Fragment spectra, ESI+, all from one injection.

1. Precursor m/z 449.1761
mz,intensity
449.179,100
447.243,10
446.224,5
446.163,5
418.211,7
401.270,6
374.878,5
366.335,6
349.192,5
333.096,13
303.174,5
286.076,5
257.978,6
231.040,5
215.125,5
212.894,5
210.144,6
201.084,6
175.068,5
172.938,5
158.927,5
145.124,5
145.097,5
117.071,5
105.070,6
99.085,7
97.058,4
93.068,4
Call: Ion formula probably C21H30NaO9+. This scan alone may not settle the call. tR 4.3 min.

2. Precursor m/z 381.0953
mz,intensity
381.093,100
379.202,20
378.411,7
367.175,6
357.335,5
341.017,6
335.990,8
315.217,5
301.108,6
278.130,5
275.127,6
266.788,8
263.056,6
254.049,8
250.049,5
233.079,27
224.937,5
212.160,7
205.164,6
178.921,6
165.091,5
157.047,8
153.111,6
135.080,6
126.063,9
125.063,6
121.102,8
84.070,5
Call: Ion formula probably C19H18NaO7+. This scan alone may not settle the call. tR 4.4 min.

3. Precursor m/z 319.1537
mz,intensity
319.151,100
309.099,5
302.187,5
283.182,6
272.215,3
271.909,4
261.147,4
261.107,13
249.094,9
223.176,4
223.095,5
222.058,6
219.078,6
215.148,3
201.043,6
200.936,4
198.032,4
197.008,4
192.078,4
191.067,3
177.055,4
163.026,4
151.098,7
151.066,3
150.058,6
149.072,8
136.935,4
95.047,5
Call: Ion formula probably C18H23O5+. This scan alone may not settle the call. tR 4.4 min.

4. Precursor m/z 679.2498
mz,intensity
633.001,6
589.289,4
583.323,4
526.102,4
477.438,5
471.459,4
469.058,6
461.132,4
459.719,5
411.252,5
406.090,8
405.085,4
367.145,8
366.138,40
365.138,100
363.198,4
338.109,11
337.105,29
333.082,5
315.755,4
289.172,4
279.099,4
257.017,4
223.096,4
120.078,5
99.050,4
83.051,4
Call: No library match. Candidate ion formulas, none certain: C35H39N2O12+ (score 0.09, explains 68%). tR 4.4 min.

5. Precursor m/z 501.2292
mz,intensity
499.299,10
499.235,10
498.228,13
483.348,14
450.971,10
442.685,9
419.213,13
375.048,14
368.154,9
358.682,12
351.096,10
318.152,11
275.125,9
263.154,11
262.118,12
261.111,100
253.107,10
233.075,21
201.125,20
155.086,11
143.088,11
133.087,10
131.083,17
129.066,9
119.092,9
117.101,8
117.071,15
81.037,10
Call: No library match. Formula: undetermined. By mass alone: 155.086 C12H11+, 133.087 C6H13O3+, 129.066 C5H9N2O2+, 117.101 C5H13N2O+, 117.071 C9H9+. tR 4.4 min.

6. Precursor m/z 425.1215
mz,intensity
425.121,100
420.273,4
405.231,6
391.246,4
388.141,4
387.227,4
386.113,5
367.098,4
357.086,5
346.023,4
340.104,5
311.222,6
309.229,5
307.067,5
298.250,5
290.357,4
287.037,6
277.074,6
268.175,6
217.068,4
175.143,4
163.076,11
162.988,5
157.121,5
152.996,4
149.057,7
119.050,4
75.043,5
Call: Ion formula probably C21H22NaO8+. This scan alone may not settle the call. tR 4.4 min.

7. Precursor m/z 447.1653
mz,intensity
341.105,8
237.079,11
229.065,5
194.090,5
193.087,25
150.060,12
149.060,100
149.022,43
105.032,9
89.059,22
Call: Ion formula probably C23H27O9+. This scan alone may not settle the call. tR 4.4 min.
Fragment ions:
  89.059: C4H9O2+
  105.032: C7H5O+
  149.060: C9H9O2+
  229.065: C17H9O+
Ranked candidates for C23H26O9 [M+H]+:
  O=C(OCCOCCOCCOCCOC(=O)c1ccccc1C(=O)O)c1ccccc1 (in silico), p=0.09
  O=C(OCCOCCOC(=O)c1ccccc1C(=O)OCCOCCO)c1ccccc1 (in silico), p=0.05
  none of these, p=0.86

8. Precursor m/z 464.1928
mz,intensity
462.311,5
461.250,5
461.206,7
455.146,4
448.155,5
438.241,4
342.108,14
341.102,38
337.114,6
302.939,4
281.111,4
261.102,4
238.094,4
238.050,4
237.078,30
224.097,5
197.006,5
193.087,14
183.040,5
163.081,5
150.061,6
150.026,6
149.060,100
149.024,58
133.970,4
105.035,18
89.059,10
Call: The ion is C23H30NO9+. This scan alone may not settle the call. tR 4.4 min.
Fragment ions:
  89.059: C4H9O2+
  149.060: C9H9O2+
  193.087: C11H13O3+
  237.078: C15H11NO2+•
  238.050: C14H8NO3+

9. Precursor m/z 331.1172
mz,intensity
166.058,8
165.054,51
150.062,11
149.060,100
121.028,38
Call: Ion C18H19O6+, likely [M+H]+ of C18H18O6; structure open. This scan alone may not settle the call. tR 4.5 min.
Fragment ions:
  121.028: C7H5O2+
  149.060: C9H9O2+
  165.054: C9H9O3+

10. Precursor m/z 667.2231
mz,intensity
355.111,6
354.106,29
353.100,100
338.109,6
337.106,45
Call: Ion formula probably C31H39O16+. This scan alone may not settle the call. tR 4.5 min.
Fragment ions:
  337.106: C20H17O5+
  353.100: C20H17O6+

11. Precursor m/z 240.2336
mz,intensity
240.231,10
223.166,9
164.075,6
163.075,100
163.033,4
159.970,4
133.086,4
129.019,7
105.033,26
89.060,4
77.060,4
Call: Ion formula probably C15H30NO+. Possibly formed in the source. Some main peaks are unassigned, so the spectrum may be mixed. tR 4.5 min.

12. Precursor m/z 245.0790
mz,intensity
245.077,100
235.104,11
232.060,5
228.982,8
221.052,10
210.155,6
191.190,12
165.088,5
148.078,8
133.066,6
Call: Ion formula probably C12H14NaO4+. This scan alone may not settle the call. tR 4.5 min.

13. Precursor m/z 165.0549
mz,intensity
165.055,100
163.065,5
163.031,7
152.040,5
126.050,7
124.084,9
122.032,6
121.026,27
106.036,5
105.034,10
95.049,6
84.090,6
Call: The ion is C9H9O3+. This scan alone may not settle the call. tR 4.6 min.

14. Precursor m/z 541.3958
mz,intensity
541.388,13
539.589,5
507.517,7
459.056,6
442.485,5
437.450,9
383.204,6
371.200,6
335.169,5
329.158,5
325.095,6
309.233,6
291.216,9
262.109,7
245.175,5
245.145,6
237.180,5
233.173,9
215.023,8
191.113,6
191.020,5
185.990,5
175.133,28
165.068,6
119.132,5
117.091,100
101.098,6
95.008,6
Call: [M+H]+ of C27H56O10, probably PPG (9), CC(O)COC(C)COC(C)COC(C)COC(C)COC(C)COC(C)COC(C)COC(C)CO. tR 4.6 min.
Fragment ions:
  117.091: C6H13O2+
  175.133: C9H19O3+
  233.173: C12H25O4+
  245.175: C13H25O4+
  291.216: C15H31O5+
  541.388: C27H57O10+ (precursor)
Ranked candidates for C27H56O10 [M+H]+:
  PPG (9), CC(O)COC(C)COC(C)COC(C)COC(C)COC(C)COC(C)COC(C)COC(C)CO, p=0.83
  none of these, p=0.17

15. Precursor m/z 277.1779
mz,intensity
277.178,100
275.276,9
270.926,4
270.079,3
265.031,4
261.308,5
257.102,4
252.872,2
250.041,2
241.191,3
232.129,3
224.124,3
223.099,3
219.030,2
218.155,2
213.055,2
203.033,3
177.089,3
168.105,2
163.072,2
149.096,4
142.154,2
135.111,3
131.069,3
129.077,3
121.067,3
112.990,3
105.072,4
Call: Ion formula probably C15H26NaO3+. This scan alone may not settle the call. tR 4.6 min.

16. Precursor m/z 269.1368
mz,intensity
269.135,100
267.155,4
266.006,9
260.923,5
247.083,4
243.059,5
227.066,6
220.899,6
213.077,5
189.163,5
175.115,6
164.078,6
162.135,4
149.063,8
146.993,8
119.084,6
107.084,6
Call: Ion formula probably C12H22NaO5+. This ion alone may not settle the call. tR 4.6 min.

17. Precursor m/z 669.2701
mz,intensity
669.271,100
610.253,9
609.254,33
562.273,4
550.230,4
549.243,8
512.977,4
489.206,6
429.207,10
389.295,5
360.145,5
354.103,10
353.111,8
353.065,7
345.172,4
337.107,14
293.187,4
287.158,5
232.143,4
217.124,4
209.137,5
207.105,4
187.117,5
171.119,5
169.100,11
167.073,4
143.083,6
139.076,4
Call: Ion formula probably C30H46NaO15+. This scan alone may not settle the call. tR 4.6 min.

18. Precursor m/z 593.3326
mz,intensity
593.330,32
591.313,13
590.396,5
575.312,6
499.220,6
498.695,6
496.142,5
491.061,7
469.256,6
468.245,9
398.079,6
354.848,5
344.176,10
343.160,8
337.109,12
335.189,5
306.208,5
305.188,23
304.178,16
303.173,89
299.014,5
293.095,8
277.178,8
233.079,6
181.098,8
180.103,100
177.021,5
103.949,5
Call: Ion C33H45N4O6+, likely [M+H]+ of C33H44N4O6; structure open. tR 4.7 min.
Fragment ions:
  180.103: C10H14NO2+
  293.095: C22H13O+
  303.173: C22H23O+
  306.208: C18H28NO3+
  343.160: C14H23N4O6+
  344.176: C22H22N3O+
  469.256: C28H37O6+
  593.330: C33H45N4O6+ (precursor)
Ranked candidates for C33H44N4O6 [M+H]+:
  Urobilinogen, CCC1=C(C)C(Cc2[nH]c(Cc3[nH]c(CC4NC(=O)C(C)=C4CC)c(C)c3CCC(=O)O)c(CCC(=O)O)c2C)NC1=O, p=0.49
  CCC1=C(C)C(Cc2[nH]c(Cc3[nH]c(CC4NC(=O)C(CC)=C4C)c(C)c3CCC(=O)O)c(CCC(=O)O)c2C)NC1=O, p=0.05
  CCC1=C(C)C(Cc2[nH]c(Cc3[nH]c(C=C4NC(=O)C(C)C4CC)c(C)c3CCC(=O)O)c(CCC(=O)O)c2C)NC1=O, p=0.03
  CC=C1C(=O)NC(Cc2[nH]c(Cc3[nH]c(C=C4NC(=O)C(C)C4CC)c(C)c3CCC(=O)O)c(CCC(=O)O)c2C)C1C, p=0.03
  none of these, p=0.40

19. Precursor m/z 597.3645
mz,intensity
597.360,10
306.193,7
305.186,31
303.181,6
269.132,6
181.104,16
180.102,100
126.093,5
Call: [M+H]+ of C33H48N4O6; best candidate, uncertain: Stercobilinogen, CCC1C(=O)NC(Cc2[nH]c(Cc3[nH]c(CC4NC(=O)C(C)C4CC)c(C)c3CCC(=O)O)c(CCC(=O)O)c2C)C1C. tR 4.7 min.
Fragment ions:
  180.102: C10H14NO2+
  269.132: C21H17+
  305.186: C17H25N2O3+
  597.360: C33H49N4O6+ (precursor)
Ranked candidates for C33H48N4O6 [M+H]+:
  Stercobilinogen, CCC1C(=O)NC(Cc2[nH]c(Cc3[nH]c(CC4NC(=O)C(C)C4CC)c(C)c3CCC(=O)O)c(CCC(=O)O)c2C)C1C, p=0.69
  none of these, p=0.31

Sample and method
Sample origin: Homo sapiens
Instrument: maXis
Material: feces
Project: Danone fermentation study
